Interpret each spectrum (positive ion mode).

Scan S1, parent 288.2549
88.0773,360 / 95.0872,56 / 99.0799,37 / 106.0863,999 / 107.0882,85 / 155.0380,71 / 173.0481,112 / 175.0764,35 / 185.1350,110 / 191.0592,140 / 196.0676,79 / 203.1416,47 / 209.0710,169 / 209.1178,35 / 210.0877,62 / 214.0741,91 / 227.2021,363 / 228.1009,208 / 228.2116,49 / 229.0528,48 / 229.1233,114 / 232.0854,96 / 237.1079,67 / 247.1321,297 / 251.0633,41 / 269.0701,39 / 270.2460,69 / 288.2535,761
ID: Tentatively Lauryl diethanolamide, CCCCCCCCCCCC(=O)N(CCO)CCO or a related isomer (C16H33NO3, [M+H]+). RT = 9.5 min

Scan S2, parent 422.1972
404.1861,248 = C26H22N5+ loss of H2O / 405.1892,74 / 406.1885,9 / 422.1966,999 = C26H24N5O+ precursor
ID: [M+H]+ of C26H23N5O; best candidate, uncertain: Linsitinib, CC1(O)CC(c2nc(-c3ccc4ccc(-c5ccccc5)nc4c3)c3c(N)nccn23)C1. RT = 9.6 min.
Possible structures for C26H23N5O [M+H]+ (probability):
- Linsitinib, CC1(O)CC(c2nc(-c3ccc4ccc(-c5ccccc5)nc4c3)c3c(N)nccn23)C1: 0.58
- other: 0.42

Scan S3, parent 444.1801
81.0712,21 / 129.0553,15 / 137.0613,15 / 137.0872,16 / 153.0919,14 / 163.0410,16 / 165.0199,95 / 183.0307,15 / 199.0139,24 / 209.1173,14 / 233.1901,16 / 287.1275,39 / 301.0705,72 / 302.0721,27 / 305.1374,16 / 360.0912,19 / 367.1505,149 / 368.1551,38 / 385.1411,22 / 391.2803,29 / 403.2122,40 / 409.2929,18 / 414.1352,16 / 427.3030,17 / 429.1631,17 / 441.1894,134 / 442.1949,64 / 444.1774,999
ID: Best ion formula, uncertain: C26H23N5NaO+. This ion alone may not settle the call. RT = 9.6 min

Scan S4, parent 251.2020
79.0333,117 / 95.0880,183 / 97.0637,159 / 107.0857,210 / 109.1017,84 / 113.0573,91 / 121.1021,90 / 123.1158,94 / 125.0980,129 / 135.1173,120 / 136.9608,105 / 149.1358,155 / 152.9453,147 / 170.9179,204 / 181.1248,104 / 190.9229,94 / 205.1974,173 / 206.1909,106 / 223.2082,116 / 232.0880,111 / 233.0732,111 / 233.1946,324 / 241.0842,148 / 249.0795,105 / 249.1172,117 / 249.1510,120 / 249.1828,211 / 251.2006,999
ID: Ion formula C16H27O2+; adduct and structure open. RT = 9.7 min

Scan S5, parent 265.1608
91.0543,74 = C7H7+ loss of C12H14O / 97.0667,27 / 105.0700,588 = C8H9+ loss of C11H12O / 106.0732,53 / 107.0861,13 / 109.1007,20 / 113.0594,11 / 115.0530,13 / 117.0700,999 = C9H9+ loss of C10H12O / 118.0732,122 / 119.0839,16 / 125.0955,10 / 131.0871,12 / 133.0652,159 = C9H9O+ loss of C10H12 / 133.1010,17 / 134.0680,18 / 137.1307,13 / 143.0869,35 / 149.1333,18 / 161.0954,69 = C11H13O+ loss of C8H8 / 162.1030,10 / 163.1513,11 / 169.1014,28 / 205.1962,20 / 233.1896,36 / 247.1503,17 / 251.2001,110 / 265.1589,366 = C19H21O+ precursor
ID: Best ion formula, uncertain: C19H21O+. Likely class: Diarylheptanoids. RT = 9.7 min

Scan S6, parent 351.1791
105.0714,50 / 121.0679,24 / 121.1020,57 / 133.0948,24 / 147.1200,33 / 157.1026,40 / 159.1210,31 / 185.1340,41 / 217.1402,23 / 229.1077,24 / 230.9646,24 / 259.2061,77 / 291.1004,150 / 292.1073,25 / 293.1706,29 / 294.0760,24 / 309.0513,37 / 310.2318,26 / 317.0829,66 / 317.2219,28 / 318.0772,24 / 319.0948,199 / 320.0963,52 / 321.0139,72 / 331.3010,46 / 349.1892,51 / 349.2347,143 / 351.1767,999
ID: Best ion formula, uncertain: C17H28NaO6+. This ion alone may not settle the call. RT = 9.5 min

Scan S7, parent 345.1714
109.1020,27 = C8H13+ / 161.0660,26 / 163.0774,29 / 199.0409,55 / 209.1908,21 / 213.0536,107 / 214.0661,25 / 217.0500,154 = C12H9O4+ loss of C8H16O / 229.0834,35 / 231.0631,125 / 235.0550,21 / 255.1018,75 = C16H15O3+ loss of C4H10O2 / 257.0803,119 = C15H13O4+ loss of C5H12O / 258.0861,24 / 259.0940,20 / 265.1775,75 / 271.0950,73 / 273.1133,371 = C16H17O4+ loss of C4H8O / 274.1154,88 / 283.1955,41 / 289.1047,73 / 293.1696,25 / 297.2070,28 / 303.1244,42 = C17H19O5+ loss of C3H6 / 313.1428,115 = C19H21O4+ loss of CH4O / 314.1426,39 / 325.2644,20 / 345.1693,999 = C20H25O5+ precursor
ID: C20H25O5+; most likely C20H24O5 as [M+H]+. No structure assigned. This scan alone may not settle the call. RT = 9.6 min

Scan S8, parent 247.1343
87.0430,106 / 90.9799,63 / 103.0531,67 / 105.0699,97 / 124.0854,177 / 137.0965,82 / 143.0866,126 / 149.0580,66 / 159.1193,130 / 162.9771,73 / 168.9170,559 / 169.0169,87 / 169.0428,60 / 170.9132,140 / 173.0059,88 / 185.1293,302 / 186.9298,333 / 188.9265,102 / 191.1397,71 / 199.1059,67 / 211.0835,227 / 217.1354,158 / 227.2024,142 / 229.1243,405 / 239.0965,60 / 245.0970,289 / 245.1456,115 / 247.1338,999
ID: Best ion formula, uncertain: C15H19O3+. Some main peaks are unassigned, so the spectrum may be mixed. RT = 9.5 min

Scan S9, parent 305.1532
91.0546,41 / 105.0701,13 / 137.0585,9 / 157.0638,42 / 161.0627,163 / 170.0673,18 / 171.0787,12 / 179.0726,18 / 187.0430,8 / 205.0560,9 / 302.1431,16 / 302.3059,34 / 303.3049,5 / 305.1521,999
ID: Best ion formula, uncertain: C19H22NaO2+. This ion alone may not settle the call. RT = 9.6 min

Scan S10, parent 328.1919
131.0498,24 / 137.0603,999 = C8H9O2+ loss of C12H17NO / 138.0635,102 / 139.0643,12 / 163.0757,339 = C10H11O2+ loss of C10H15NO / 164.0802,39 / 209.1912,16 / 255.1971,15 / 311.1678,11
ID: Best ion formula, uncertain: C20H26NO3+. RT = 9.6 min.
Possible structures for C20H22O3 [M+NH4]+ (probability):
- 7-(4''-hydroxy-3''-methoxyphenyl)-1-phenyl-4E-heptene-3-one, COc1cc(CCC=CC(=O)CCc2ccccc2)ccc1O: 0.28
- other: 0.72

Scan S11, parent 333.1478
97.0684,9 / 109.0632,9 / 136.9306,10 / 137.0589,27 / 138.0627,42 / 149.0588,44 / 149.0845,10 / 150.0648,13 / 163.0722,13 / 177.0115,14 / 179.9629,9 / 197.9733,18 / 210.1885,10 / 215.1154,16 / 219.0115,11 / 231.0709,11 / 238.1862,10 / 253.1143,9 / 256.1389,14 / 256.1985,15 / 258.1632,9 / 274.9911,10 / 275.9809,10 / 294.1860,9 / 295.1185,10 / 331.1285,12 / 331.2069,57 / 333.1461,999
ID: Best ion formula, uncertain: C20H22NaO3+. This ion alone may not settle the call. RT = 9.6 min

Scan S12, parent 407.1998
79.0212,205 / 86.0982,31 / 93.0718,32 / 109.0984,31 / 133.1001,56 / 135.0815,55 = C9H11O+ / 135.1167,122 = C10H15+ / 147.1238,32 / 177.1634,35 / 189.1655,92 = C14H21+ / 191.1796,46 = C14H23+ / 199.0162,999 = C9H8ClO3+ / 201.0112,142 = C12H6ClO+ / 209.0686,33 / 233.1935,40 / 241.0686,45 / 251.1973,61 / 255.0758,56 / 263.0217,38 / 341.1469,31 / 355.2775,55 / 367.1458,33 / 389.1883,257 = C23H30ClO3+ loss of H2O / 391.1804,92 / 392.2883,34 / 403.1682,36 / 405.2199,34 / 405.2556,83
ID: C23H32ClO4+; most likely C23H31ClO4 as [M+H]+. No structure assigned. RT = 9.3 min.
Possible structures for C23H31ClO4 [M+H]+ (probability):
- C=C1CCC(O)C(C)(C)C1CCC(C)=CCc1c(O)c(Cl)c(C)c(C=O)c1O: 0.08
- Ilicicolin C, CC(=CCc1c(O)c(Cl)c(C)c(C=O)c1O)CCC1(C)C(C)CCC(=O)C1C: 0.06
- other: 0.86

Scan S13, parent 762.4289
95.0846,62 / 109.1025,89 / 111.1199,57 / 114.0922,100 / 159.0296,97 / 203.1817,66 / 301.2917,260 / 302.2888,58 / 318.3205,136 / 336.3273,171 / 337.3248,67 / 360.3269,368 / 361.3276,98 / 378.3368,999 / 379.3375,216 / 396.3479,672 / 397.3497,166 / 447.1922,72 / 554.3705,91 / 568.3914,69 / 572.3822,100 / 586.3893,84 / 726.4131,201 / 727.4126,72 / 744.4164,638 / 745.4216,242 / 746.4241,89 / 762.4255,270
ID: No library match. No confident formula. Precursor loses H2O to 744.4164. Low-mass fragments fit 114.0922 C6H12NO+, 109.1025 C8H13+. RT = 9.3 min

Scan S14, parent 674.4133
79.0208,37 / 109.0527,32 / 209.1865,79 / 223.0546,29 / 237.1851,90 = C15H25O2+ / 247.1707,29 / 255.1917,52 / 255.2114,67 = C19H27+ / 265.1789,55 = C16H25O3+ / 283.1922,460 = C16H27O4+ / 284.1980,51 / 310.2257,47 / 311.1859,309 = C17H27O5+ / 312.1911,101 / 320.1215,31 / 321.1572,36 / 329.1956,201 = C17H29O6+ / 330.1970,43 / 346.2212,999 = C17H32NO6+ / 346.2708,78 / 347.1846,39 / 347.2218,161 / 349.2312,102 / 350.2347,31 / 351.1767,776 = C26H23O+ / 357.6716,36 / 387.1868,30 / 389.2373,101
ID: Best ion formula, uncertain: C34H60NO12+. This ion alone may not settle the call. RT = 9.4 min

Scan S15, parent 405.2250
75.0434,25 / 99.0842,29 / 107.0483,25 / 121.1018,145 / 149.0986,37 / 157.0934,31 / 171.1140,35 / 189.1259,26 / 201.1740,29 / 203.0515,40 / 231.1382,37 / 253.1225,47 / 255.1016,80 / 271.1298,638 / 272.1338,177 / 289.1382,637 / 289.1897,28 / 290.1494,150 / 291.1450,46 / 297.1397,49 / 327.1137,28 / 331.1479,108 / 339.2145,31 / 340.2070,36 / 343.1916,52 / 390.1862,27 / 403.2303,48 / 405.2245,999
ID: C21H34NaO6+; most likely C21H34O6 as [M+Na]+. No structure assigned. RT = 9.2 min

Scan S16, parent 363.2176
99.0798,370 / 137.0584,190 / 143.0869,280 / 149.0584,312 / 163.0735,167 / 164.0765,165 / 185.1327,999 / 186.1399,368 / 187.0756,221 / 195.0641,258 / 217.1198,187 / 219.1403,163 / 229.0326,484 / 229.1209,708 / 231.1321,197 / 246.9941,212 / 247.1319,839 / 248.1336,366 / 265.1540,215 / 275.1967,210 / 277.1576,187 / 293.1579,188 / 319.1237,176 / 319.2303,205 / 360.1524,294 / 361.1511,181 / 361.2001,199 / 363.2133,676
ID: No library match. No confident formula. Low-mass fragments fit 143.0869 C11H11+. RT = 9.5 min

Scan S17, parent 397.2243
81.0699,56 = C6H9+ / 99.0800,129 = C6H11O+ / 101.0609,41 = C5H9O2+ / 119.0856,73 = C9H11+ / 121.0652,48 = C8H9O+ / 145.0672,46 / 149.0604,178 = C9H9O2+ / 159.0806,306 = C11H11O+ / 163.0755,688 = C10H11O2+ / 164.0795,118 / 165.0548,134 = C9H9O3+ / 173.1338,100 = C13H17+ / 189.1288,153 = C13H17O+ / 199.1122,47 = C14H15O+ loss of C7H18O6 / 201.1280,339 = C14H17O+ loss of C7H16O6 / 202.1302,51 / 205.1233,44 = C13H17O2+ loss of C8H16O5 / 217.1236,137 = C14H17O2+ loss of C7H16O5 / 219.1381,999 = C14H19O2+ loss of C7H14O5 / 220.1430,163 / 229.1223,142 / 233.1180,97 = C14H17O3+ loss of C7H16O4 / 245.1181,104 / 247.1331,179 = C15H19O3+ loss of C6H14O4 / 263.1269,121 = C15H19O4+ loss of C6H14O3 / 265.1433,94 = C15H21O4+ loss of C6H12O3 / 281.1371,50 / 397.2198,145 = C21H33O7+ precursor
ID: Best ion formula, uncertain: C21H33O7+. RT = 9.5 min

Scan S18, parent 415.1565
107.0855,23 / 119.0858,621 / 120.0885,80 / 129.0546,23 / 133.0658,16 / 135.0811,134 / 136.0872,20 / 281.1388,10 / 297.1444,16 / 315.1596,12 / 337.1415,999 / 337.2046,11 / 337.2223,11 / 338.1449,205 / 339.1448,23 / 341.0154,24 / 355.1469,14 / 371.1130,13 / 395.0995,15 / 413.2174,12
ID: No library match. No confident formula. Low-mass fragments fit 119.0858 C9H11+. RT = 9.3 min

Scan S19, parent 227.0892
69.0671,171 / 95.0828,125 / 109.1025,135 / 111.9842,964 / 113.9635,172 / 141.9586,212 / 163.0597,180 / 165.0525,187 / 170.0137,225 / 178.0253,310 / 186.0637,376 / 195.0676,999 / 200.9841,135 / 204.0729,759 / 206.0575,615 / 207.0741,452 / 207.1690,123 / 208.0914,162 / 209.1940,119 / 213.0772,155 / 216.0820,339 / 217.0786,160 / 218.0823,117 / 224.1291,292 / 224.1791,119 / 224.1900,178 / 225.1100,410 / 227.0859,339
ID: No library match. No confident formula. RT = 9.3 min

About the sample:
Acquired on: Maxis II HD Bruker q-TOF
Preparation in this study: Natural product library plate 15 injected at 5 or 10 uL; Bruker Maxis II HD q-TOF, data-dependent MS/MS with varied filtering windows.
Material: NIH natural products library plate 15
Method: filtering window 7 Da
Project: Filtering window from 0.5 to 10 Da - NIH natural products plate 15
